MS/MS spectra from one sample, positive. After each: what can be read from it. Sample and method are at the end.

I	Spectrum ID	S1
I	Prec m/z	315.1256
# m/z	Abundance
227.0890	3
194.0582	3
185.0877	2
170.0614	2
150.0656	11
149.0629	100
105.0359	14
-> Tentative composition C18H19O5+. This scan alone may not settle the call. Some main peaks are unassigned, so the spectrum may be mixed. Retention 2.0 min.

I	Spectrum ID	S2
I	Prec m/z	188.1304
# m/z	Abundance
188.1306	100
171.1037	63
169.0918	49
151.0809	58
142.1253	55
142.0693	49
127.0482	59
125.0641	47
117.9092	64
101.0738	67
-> Tentative composition C9H18NO3+. Some main peaks are unassigned, so the spectrum may be mixed. Retention 1.9 min.

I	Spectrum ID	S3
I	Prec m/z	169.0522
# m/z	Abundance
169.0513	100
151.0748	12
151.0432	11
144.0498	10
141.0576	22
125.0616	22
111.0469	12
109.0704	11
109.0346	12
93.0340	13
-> Tentative composition C8H9O4+. This scan alone may not settle the call. Retention 1.9 min.

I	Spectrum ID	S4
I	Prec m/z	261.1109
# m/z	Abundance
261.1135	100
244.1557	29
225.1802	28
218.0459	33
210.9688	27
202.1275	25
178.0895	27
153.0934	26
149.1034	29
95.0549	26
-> Tentative composition C13H18NaO4+. This ion alone may not settle the call. Some main peaks are unassigned, so the spectrum may be mixed. Retention 1.8 min.

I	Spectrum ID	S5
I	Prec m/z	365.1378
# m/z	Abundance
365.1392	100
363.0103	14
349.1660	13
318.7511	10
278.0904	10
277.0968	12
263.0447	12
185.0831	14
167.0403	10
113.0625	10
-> Composition C20H22NaO5+; not identified further. This ion alone may not settle the call. Retention 1.5 min.

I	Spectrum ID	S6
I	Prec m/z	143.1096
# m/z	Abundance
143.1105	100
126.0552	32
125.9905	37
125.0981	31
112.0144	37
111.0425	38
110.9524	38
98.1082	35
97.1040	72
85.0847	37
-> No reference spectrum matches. Formula: undetermined. Losses from the precursor: H2O to 125.0981, CH2O2 to 97.1040. Retention 1.6 min.

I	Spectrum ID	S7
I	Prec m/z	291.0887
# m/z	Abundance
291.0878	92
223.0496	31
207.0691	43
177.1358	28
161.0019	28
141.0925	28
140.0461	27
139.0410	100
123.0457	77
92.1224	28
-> Likely formula C15H14O6 ([M+H]+, ion C15H15O6+). Some main peaks are unassigned, so the spectrum may be mixed. Retention 1.8 min.

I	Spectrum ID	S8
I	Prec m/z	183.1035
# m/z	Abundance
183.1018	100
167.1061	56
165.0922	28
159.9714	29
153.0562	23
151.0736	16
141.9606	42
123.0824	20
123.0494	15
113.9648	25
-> Tentative composition C10H15O3+. Possibly formed in the source. Some main peaks are unassigned, so the spectrum may be mixed. Retention 1.4 min.

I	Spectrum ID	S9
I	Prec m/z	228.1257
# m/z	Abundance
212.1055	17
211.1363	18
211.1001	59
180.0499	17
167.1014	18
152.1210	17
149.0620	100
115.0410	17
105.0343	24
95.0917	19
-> Tentative composition C11H18NO4+. This scan alone may not settle the call. Retention 1.7 min.

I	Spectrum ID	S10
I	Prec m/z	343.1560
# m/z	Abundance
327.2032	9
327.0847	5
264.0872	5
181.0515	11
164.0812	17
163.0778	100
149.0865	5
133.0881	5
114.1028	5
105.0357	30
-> [M+H]+ of C20H22O5; best candidate, uncertain: Di(propylene glycol) dibenzoate, CC(COCC(C)OC(=O)c1ccccc1)OC(=O)c1ccccc1. Retention 2.0 min.
Assigned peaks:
- 105.0357 C7H5O+
- 163.0778 C10H11O2+
- 181.0515 C9H9O4+
Candidates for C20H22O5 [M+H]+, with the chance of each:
- Di(propylene glycol) dibenzoate, CC(COCC(C)OC(=O)c1ccccc1)OC(=O)c1ccccc1 0.57
- 2-(2-benzoyloxypropoxy)propyl benzoate, CC(COC(=O)c1ccccc1)OCC(C)OC(=O)c1ccccc1 0.09
- 3-(3-benzoyloxypropoxy)propyl benzoate, O=C(OCCCOCCCOC(=O)c1ccccc1)c1ccccc1 0.06
- not listed 0.28

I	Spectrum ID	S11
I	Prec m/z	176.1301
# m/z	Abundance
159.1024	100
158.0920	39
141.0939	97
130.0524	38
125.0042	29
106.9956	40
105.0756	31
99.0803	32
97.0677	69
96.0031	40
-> Tentative composition C8H18NO3+. Some main peaks are unassigned, so the spectrum may be mixed. Retention 1.3 min.

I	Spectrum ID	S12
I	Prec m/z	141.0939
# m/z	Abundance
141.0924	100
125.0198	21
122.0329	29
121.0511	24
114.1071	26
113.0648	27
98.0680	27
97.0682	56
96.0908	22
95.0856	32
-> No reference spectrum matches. Formula: undetermined. Retention 1.4 min.

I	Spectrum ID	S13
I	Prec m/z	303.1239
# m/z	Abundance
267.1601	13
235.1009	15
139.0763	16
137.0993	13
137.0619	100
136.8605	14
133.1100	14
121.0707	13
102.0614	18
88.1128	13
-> Composition C17H19O5+; not identified further. This scan alone may not settle the call. Some main peaks are unassigned, so the spectrum may be mixed. Retention 1.9 min.

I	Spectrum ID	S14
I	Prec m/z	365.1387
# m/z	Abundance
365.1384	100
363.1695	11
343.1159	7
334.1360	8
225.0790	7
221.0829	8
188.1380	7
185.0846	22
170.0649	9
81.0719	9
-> Composition C20H22NaO5+; not identified further. This ion alone may not settle the call. Retention 2.0 min.

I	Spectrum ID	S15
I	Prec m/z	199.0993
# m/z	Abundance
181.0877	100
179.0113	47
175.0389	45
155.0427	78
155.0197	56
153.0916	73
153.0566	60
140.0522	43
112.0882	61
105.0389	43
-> Tentative composition C10H15O4+. This scan alone may not settle the call. Some main peaks are unassigned, so the spectrum may be mixed. Retention 1.5 min.

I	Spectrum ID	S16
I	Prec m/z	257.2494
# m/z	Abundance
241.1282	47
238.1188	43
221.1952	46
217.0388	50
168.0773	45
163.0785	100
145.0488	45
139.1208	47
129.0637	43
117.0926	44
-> Tentative composition C16H33O2+. Some main peaks are unassigned, so the spectrum may be mixed. Retention 1.9 min.

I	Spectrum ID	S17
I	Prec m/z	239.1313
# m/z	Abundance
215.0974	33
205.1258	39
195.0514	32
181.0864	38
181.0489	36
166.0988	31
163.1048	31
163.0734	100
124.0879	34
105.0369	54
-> Tentative composition C13H19O4+. This scan alone may not settle the call. Some main peaks are unassigned, so the spectrum may be mixed. Retention 1.9 min.

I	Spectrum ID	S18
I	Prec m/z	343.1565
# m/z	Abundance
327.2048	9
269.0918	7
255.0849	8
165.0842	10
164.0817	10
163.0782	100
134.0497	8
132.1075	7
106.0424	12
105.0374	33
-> [M+H]+ of C20H22O5; best candidate, uncertain: Di(propylene glycol) dibenzoate, CC(COCC(C)OC(=O)c1ccccc1)OC(=O)c1ccccc1. Retention 1.4 min.
Assigned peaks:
- 163.0782 C10H11O2+
- 255.0849 C19H11O+
Candidates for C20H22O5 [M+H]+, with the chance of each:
- Di(propylene glycol) dibenzoate, CC(COCC(C)OC(=O)c1ccccc1)OC(=O)c1ccccc1 0.54
- 3-(3-benzoyloxypropoxy)propyl benzoate, O=C(OCCCOCCCOC(=O)c1ccccc1)c1ccccc1 0.07
- 2-(2-benzoyloxypropoxy)propyl benzoate, CC(COC(=O)c1ccccc1)OCC(C)OC(=O)c1ccccc1 0.06
- not listed 0.33

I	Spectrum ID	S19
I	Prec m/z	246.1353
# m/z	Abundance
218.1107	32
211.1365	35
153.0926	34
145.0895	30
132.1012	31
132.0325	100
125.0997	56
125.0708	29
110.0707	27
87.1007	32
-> Tentative composition C11H20NO5+. This scan alone may not settle the call. Some main peaks are unassigned, so the spectrum may be mixed. Retention 1.9 min.

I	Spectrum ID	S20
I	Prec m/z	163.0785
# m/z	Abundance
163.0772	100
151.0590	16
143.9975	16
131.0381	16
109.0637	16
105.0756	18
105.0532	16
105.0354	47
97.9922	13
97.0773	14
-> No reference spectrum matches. Formula: undetermined. Retention 1.5 min.

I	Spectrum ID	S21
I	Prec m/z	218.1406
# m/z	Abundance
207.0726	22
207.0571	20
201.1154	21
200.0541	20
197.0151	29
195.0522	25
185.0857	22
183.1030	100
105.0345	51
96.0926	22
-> Composition C10H20NO4+; not identified further. Some main peaks are unassigned, so the spectrum may be mixed. Retention 1.6 min.

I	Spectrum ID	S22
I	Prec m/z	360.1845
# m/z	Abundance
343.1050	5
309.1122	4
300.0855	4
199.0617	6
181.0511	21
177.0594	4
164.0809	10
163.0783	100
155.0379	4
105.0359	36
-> Tentative composition C20H26NO5+. Retention 2.0 min.
Assigned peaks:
- 105.0359 C7H5O+
- 163.0783 C10H11O2+
- 181.0511 C9H9O4+
- 199.0617 C9H11O5+

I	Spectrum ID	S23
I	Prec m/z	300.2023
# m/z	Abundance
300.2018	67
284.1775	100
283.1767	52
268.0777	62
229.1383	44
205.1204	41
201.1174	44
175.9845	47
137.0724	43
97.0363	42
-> Tentative composition C12H30NO7+. The call may need more than this one scan. Some main peaks are unassigned, so the spectrum may be mixed. Retention 1.8 min.

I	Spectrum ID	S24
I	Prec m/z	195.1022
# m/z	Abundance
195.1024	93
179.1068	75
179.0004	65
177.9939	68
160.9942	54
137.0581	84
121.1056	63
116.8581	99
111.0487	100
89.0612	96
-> Tentative composition C11H15O3+. This scan alone may not settle the call. Retention 1.5 min.

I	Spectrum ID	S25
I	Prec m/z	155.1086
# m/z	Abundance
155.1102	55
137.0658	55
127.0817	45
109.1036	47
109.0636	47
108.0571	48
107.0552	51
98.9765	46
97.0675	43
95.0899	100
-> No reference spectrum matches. Formula: undetermined. Losses from the precursor: CH2O2 to 109.1036. Small ions: 109.1036 C8H13+. Retention 1.7 min.

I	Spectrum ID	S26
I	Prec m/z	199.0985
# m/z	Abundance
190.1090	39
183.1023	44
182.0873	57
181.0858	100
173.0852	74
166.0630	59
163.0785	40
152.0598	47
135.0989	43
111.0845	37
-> Tentative composition C10H15O4+. Some main peaks are unassigned, so the spectrum may be mixed. Retention 1.9 min.

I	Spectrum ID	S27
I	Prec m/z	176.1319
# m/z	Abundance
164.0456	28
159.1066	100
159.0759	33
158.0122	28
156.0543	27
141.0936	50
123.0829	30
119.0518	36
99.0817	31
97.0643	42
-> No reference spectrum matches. Formula: undetermined. Losses from the precursor: NH3 to 159.1066, H2O + NH3 to 141.0936. Retention 1.4 min.

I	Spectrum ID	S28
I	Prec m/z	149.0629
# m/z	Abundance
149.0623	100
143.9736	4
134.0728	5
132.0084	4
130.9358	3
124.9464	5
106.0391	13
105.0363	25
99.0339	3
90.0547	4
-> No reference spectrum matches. Formula: undetermined. Retention 1.4 min.

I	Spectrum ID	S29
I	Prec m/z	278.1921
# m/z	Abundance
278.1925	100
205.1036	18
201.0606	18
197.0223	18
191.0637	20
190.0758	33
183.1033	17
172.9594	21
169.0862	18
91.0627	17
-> Tentative composition C20H24N+. This scan alone may not settle the call. Some main peaks are unassigned, so the spectrum may be mixed. Retention 1.5 min.

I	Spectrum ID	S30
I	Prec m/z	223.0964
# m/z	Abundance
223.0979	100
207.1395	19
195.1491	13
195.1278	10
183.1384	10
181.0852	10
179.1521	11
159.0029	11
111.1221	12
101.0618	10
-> Composition C10H16NaO4+; not identified further. This ion alone may not settle the call. Retention 1.8 min.

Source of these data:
Organism: Homo sapiens
MS platform: maXis
Preparation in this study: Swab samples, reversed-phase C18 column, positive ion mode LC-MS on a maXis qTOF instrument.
Sample metadata: method: C18 column, positive mode, maXis; material: swab, ear
Dataset: Surferbiome Morocco
Keywords: surferbiome, americangut
